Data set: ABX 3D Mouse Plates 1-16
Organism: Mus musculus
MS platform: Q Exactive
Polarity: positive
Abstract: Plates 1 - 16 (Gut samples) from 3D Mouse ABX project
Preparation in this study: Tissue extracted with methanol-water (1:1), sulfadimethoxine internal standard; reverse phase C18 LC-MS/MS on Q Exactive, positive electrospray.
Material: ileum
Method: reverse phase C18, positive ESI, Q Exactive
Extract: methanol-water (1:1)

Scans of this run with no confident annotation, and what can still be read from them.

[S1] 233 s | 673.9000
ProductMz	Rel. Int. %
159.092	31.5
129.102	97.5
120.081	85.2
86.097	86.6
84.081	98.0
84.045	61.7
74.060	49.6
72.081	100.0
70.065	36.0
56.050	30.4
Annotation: Small ions: 159.092 C10H11N2+, 129.102 C6H13N2O+, 120.081 C8H10N+, 86.097 C5H12N+, 84.081 C5H10N+, 84.045 C4H6NO+, 74.060 C3H8NO+, 72.081 C4H10N+, 70.065 C4H8N+, 56.050 C3H6N+. Commonly read as 159.092 (tryptophan immonium), 120.081 (phenylalanine immonium), 86.097 (leucine or isoleucine immonium), though other structures fit.

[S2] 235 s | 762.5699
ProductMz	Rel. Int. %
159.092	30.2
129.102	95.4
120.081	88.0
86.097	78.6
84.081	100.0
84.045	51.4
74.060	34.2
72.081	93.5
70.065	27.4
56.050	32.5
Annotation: Small ions: 159.092 C10H11N2+, 129.102 C6H13N2O+, 120.081 C8H10N+, 86.097 C5H12N+, 84.081 C5H10N+, 84.045 C4H6NO+, 74.060 C3H8NO+, 72.081 C4H10N+, 70.065 C4H8N+, 56.050 C3H6N+. Commonly read as 159.092 (tryptophan immonium), 120.081 (phenylalanine immonium), 86.097 (leucine or isoleucine immonium), though other structures fit.

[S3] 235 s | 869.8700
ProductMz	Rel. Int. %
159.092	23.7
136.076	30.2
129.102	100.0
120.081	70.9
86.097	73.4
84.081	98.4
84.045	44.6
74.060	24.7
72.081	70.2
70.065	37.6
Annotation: Small ions: 159.092 C10H11N2+, 136.076 C8H10NO+, 129.102 C6H13N2O+, 120.081 C8H10N+, 86.097 C5H12N+, 84.081 C5H10N+, 84.045 C4H6NO+, 74.060 C3H8NO+, 72.081 C4H10N+, 70.065 C4H8N+. Commonly read as 159.092 (tryptophan immonium), 136.076 (tyrosine immonium), 120.081 (phenylalanine immonium), though other structures fit.
